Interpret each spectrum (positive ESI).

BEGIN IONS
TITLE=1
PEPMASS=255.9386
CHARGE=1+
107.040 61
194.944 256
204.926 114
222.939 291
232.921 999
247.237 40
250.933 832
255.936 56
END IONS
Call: Reads as inorganic or metal-containing ion. Eluted at 34 s.

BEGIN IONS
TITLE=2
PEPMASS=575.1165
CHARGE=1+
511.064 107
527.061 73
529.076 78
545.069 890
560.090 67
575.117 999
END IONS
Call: Best ion formula, uncertain: C30H23O12+. Eluted at 544 s.
Fragment ions: 575.117: precursor; 545.069: C28H17O12+ (C2H6 lost); 529.076: C28H17O11+ (C2H6O lost); 527.061: C28H15O11+ (C2H8O lost); 511.064: C28H15O10+ (C2H8O2 lost)

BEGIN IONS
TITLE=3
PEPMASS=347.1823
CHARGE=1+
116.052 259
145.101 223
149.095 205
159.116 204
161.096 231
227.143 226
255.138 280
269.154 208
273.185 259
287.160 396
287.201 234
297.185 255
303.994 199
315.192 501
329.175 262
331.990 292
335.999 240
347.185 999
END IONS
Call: Best ion formula, uncertain: C18H28NaO5+. Eluted at 585 s.

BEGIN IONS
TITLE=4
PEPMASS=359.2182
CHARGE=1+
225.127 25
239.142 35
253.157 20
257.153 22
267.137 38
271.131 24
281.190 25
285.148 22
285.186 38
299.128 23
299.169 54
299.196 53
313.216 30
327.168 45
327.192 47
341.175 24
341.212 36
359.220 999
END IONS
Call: Neutral losses: CH4O to 327.192, C2H4O2 to 299.196. Eluted at 573 s.

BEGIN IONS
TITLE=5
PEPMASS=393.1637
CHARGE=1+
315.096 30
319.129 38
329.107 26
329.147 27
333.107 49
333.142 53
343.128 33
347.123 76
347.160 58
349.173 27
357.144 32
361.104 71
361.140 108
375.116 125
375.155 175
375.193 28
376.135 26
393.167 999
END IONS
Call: Neutral losses: CO2 to 349.173, C2H4O2 to 333.142, CH2O2 + H2O to 329.147. Eluted at 171 s.

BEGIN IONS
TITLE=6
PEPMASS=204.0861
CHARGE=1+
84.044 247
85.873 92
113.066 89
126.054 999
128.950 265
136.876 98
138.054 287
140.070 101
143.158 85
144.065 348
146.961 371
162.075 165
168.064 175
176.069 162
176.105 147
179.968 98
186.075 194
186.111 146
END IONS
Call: Neutral losses: H2O to 186.075, 2 H2O to 168.064, C2H2O to 162.075, C2H4O2 to 144.065. Small ions: 144.065 C6H10NO3+, 140.070 C7H10NO2+, 126.054 C6H8NO2+, 84.044 C4H6NO+. Possible markers: 84.044 (glutamate or glutamine fragment). Eluted at 46 s.

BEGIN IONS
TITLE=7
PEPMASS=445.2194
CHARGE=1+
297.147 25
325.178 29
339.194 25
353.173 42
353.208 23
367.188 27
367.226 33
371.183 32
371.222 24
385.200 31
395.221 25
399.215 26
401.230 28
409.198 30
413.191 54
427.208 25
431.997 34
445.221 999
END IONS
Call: Best ion formula, uncertain: C25H33O7+. A better scan would help confirm this. Eluted at 550 s.
Fragment ions: 445.221: precursor; 427.208: C25H31O6+ (H2O lost); 409.198: C25H29O5+ (2 H2O lost); 401.230: C24H33O5+ (CO2 lost); 399.215: C24H31O5+ (CH2O2 lost); 385.200: C23H29O5+ (C2H4O2 lost); 371.183: C22H27O5+ (C3H6O2 lost); 367.226: C24H31O3+ (CH2O4 lost); 367.188: C23H27O4+ (C2H6O3 lost); 353.208: C23H29O3+ (C2H4O4 lost); 353.173: C22H25O4+ (C3H8O3 lost); 339.194: C22H27O3+ (C3H6O4 lost); 325.178: C21H25O3+ (C4H8O4 lost); 297.147: C19H21O3+ (C6H12O4 lost)

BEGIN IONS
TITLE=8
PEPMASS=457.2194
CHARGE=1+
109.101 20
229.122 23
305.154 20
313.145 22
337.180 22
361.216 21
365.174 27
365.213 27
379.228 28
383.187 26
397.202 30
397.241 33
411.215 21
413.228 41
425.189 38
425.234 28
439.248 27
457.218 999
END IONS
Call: Best ion formula, uncertain: C24H34NaO7+. Eluted at 550 s.

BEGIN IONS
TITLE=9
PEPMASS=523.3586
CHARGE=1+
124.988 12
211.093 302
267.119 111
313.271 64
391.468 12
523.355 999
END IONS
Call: Best ion formula, uncertain: C28H52NaO7+. Eluted at 682 s.
Fragment ions: 523.355: precursor; 313.271: C19H37O3+; 267.119: C12H20NaO5+; 211.093: C9H16NaO4+

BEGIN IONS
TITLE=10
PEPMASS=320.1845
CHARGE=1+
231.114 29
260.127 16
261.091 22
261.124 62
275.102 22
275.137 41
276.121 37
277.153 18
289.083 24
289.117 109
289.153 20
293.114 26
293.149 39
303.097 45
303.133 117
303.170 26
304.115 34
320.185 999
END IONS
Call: Reads as calcium adduct ion (CaC12H30N3O4+). Eluted at 192 s.

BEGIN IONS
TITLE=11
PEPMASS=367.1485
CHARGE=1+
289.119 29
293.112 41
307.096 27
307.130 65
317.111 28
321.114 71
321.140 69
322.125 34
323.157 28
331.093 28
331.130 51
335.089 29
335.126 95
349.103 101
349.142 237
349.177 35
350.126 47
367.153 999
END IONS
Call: Neutral losses: CO2 to 323.157. Eluted at 145 s.

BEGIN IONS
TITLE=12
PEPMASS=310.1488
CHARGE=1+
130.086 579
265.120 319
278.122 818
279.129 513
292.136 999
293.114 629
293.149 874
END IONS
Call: The ion is C12H24NO8+. A better scan would help confirm this. Eluted at 37 s.

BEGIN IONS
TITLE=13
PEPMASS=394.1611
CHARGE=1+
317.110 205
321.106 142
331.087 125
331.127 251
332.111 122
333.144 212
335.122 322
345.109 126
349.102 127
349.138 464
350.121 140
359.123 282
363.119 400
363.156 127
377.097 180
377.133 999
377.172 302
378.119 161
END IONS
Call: Tentative formulas, best first: C19H28N3O2S2+, score 0.56. If right, neutral C19H27N3O2S2, [M+H]+. Assuming C19H28N3O2S2+: assigned ions: 377.133 C19H25N2O2S2+, 363.119 C18H23N2O2S2+, 359.123 C19H23N2OS2+, 349.138 C18H25N2OS2+, 349.102 C17H21N2O2S2+, 345.109 C18H21N2OS2+, 335.122 C17H23N2OS2+, 333.144 C18H25N2S2+, 331.127 C18H23N2S2+. Neutral losses: NH3 to 377.133, CH5N to 363.119, H2O + NH3 to 359.123, CH3NO to 349.138. Eluted at 141 s.

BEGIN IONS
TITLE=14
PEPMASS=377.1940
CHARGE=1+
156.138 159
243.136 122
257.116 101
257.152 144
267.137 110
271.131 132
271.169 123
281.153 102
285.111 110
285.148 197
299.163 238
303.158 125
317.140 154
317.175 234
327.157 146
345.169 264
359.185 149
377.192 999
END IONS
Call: Ion C21H29O6+, likely [M+H]+ of C21H28O6; structure open. Eluted at 524 s.
Fragment ions: 377.192: precursor; 359.185: C21H27O5+ (H2O lost); 345.169: C20H25O5+ (CH4O lost); 327.157: C20H23O4+ (CH6O2 lost); 303.158: C18H23O4+ (C3H6O2 lost); 299.163: C19H23O3+ (C2H6O3 lost); 285.148: C18H21O3+ (C3H8O3 lost); 281.153: C19H21O2+ (C2H8O4 lost); 271.169: C18H23O2+ (C3H6O4 lost); 271.131: C17H19O3+ (C4H10O3 lost); 267.137: C18H19O2+ (C3H10O4 lost); 257.152: C17H21O2+ (C4H8O4 lost); 257.116: C16H17O3+ (C5H12O3 lost); 243.136: C16H19O2+ (C5H10O4 lost)

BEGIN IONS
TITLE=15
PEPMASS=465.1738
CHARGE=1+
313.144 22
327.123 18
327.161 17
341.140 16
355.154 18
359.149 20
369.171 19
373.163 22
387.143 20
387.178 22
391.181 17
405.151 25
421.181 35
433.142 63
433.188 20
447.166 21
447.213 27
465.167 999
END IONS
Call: Neutral losses: C2H4O2 to 405.151. Eluted at 405 s.

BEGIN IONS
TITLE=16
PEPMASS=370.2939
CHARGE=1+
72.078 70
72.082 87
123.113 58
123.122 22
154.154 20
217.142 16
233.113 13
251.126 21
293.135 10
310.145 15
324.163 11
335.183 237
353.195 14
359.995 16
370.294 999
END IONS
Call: The ion is C21H40NO4+. A better scan would help confirm this. Eluted at 393 s.

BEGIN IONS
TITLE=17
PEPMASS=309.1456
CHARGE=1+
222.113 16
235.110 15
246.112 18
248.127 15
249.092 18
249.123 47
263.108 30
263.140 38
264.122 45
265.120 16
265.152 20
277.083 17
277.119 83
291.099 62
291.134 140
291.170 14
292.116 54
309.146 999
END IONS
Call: Neutral losses: H2O to 291.134, CH4O to 277.119, CH2O2 to 263.140, C2H4O2 to 249.123. Eluted at 173 s.

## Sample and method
Source given for the study: environmental samples
Instrument: Q Exactive
Material: deep seawater dissolved organic matter
Setting: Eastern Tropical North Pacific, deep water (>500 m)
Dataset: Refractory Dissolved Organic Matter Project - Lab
